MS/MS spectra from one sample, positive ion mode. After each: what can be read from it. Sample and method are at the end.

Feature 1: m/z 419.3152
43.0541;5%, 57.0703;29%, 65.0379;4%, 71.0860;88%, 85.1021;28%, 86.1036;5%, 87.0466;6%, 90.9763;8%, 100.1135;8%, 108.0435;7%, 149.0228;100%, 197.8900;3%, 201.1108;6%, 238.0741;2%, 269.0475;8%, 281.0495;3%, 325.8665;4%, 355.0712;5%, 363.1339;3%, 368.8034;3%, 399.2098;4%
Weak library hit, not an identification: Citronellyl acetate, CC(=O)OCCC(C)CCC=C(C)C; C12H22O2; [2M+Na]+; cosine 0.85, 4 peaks. Candidate ion formulas, none certain: C26H43O4+ 0.79. Top candidate: [M+H]+ of C26H42O4. If C26H43O4+: assigned ions: 201.1108 C10H17O4+, 149.0228 C8H5O3+, 85.1021 C6H13+, 71.0860 C5H11+, 57.0703 C4H9+, 43.0541 C3H7+. Elutes at 64.6 min.

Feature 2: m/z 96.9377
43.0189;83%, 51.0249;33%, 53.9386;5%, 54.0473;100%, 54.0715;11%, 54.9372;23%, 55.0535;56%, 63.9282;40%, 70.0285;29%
Unknown. Elutes at 64.7 min.

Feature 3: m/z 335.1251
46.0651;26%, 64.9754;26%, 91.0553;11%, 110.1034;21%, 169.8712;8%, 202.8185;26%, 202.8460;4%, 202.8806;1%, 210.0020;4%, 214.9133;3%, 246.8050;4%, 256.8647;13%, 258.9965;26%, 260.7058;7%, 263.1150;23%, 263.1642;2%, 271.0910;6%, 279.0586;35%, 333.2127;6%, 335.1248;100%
Fragments with one fitting formula: 91.0553 C7H7+, 46.0651 C2H8N+. Possible markers: 91.0553 (benzyl or tropylium). Elutes at 64.7 min.

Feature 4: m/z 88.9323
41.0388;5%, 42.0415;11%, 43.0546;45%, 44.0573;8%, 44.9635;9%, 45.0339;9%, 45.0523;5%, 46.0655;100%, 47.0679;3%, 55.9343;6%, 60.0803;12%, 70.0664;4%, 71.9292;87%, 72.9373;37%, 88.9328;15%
Reads as iron adduct ion (FeHO2+). Estimated probability 0.97. Elutes at 64.7 min.

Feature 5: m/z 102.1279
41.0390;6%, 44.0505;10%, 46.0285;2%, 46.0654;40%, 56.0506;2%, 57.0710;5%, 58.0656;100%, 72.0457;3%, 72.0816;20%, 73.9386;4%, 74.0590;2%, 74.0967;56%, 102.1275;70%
[M+H]+ of C6H15N; a weak lead is Triethylamine, CCN(CC)CC or something close to it. Likely class: Organonitrogen compounds. Estimated probability 0.50. Elutes at 64.8 min.
Chance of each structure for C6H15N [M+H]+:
  Triethylamine, CCN(CC)CC 0.48
  none of these 0.52
Fragment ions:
  41.0390: C3H5+ (loss of C3H11N)
  44.0505: C2H6N+ (loss of C4H10)
  46.0654: C2H8N+ (loss of C4H8)
  57.0710: C4H9+ (loss of C2H7N)
  58.0656: C3H8N+ (loss of C3H8)
  72.0816: C4H10N+ (loss of C2H6)
  74.0967: C4H12N+ (loss of C2H4)
  102.1275: C6H16N+ precursor

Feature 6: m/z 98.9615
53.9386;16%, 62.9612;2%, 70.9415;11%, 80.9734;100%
Likely inorganic or metal-containing ion. Estimated probability 0.80. Elutes at 64.8 min.

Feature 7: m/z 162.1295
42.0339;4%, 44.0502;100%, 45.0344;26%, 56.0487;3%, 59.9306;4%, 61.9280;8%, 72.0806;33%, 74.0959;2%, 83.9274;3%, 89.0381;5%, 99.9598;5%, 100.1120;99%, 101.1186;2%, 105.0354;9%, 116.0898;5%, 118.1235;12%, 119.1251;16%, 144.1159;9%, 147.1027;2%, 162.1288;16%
Fragments with one fitting formula: 100.1120 C6H14N+, 72.0806 C4H10N+, 44.0502 C2H6N+. Elutes at 64.9 min.

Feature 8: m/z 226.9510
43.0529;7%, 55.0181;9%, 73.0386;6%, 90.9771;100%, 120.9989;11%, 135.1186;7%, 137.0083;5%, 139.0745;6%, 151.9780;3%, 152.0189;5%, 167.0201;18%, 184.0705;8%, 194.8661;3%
Unassigned. Elutes at 64.9 min.

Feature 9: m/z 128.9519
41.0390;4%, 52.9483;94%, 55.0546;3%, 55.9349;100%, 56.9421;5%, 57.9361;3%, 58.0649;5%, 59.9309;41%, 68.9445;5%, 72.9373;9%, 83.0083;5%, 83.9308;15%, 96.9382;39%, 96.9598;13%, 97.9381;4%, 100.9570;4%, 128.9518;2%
Likely inorganic or metal-containing ion. Estimated probability 0.80. Elutes at 64.9 min.

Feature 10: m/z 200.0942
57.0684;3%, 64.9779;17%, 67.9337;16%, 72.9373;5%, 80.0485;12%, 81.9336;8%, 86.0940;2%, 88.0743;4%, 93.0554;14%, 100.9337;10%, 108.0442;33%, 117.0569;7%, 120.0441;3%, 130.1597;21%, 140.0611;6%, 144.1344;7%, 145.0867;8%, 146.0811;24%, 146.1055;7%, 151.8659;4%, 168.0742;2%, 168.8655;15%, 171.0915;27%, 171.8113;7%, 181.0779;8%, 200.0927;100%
Not annotated. Elutes at 65.0 min.

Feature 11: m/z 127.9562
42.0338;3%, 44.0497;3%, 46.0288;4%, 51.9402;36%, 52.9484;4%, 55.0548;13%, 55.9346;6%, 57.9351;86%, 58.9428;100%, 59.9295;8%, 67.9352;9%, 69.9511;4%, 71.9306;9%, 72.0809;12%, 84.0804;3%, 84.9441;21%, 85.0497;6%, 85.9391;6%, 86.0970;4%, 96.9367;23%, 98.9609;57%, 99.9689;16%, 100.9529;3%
Likely inorganic or metal-containing ion. Estimated probability 0.80. Elutes at 65.0 min.

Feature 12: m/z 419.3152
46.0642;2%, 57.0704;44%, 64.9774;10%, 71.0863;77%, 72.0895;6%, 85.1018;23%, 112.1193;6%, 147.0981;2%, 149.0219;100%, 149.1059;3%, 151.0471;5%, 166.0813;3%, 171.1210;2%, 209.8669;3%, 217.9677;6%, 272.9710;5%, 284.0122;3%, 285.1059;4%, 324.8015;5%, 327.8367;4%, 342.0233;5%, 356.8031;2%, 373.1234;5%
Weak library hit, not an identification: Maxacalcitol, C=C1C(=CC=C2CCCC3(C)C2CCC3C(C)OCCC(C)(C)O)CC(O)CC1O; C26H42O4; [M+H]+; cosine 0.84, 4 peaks. Candidate ion formulas, none certain: C26H43O4+ 0.62. Top candidate: [M+H]+ of C26H42O4. If C26H43O4+: fragment formulas: 149.0219 C8H5O3+, 85.1018 C6H13+, 71.0863 C5H11+, 57.0704 C4H9+. Elutes at 65.4 min.

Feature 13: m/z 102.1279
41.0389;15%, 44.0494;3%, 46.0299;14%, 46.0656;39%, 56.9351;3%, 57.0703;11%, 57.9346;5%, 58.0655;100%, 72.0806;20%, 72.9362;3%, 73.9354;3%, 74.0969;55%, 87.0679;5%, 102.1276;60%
[M+H]+ of C6H15N; a weak lead is Triethylamine, CCN(CC)CC or something close to it. Likely class: Organonitrogen compounds. Estimated probability 0.50. Elutes at 65.4 min.
Chance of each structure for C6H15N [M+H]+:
  Triethylamine, CCN(CC)CC 0.47
  none of these 0.53
Fragment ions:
  41.0389: C3H5+ (loss of C3H11N)
  46.0656: C2H8N+ (loss of C4H8)
  57.0703: C4H9+ (loss of C2H7N)
  58.0655: C3H8N+ (loss of C3H8)
  72.0806: C4H10N+ (loss of C2H6)
  74.0969: C4H12N+ (loss of C2H4)
  102.1276: C6H16N+ precursor

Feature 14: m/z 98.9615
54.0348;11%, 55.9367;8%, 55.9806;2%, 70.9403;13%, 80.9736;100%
Likely inorganic or metal-containing ion. Estimated probability 0.80. Elutes at 65.4 min.

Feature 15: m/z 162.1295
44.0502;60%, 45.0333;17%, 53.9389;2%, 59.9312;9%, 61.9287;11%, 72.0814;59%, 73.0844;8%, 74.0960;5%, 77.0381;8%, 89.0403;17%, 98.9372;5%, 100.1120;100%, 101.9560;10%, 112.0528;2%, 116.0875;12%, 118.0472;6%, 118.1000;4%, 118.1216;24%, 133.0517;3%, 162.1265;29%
Losses from the precursor: C2H6O to 116.0875. Fragments with one fitting formula: 100.1120 C6H14N+, 74.0960 C4H12N+, 44.0502 C2H6N+. Elutes at 65.5 min.

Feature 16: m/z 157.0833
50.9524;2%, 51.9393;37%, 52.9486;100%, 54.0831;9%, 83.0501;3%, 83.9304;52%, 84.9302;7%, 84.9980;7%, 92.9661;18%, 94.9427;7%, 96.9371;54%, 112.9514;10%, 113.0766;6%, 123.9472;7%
Likely inorganic or metal-containing ion. Estimated probability 0.80. Elutes at 65.7 min.

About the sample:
Organism or sample type: Homo sapiens
Acquired on: 6545 Q-TOF LC/MS
Data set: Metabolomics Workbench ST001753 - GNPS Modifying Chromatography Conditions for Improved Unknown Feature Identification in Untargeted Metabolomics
Keywords: GNPS
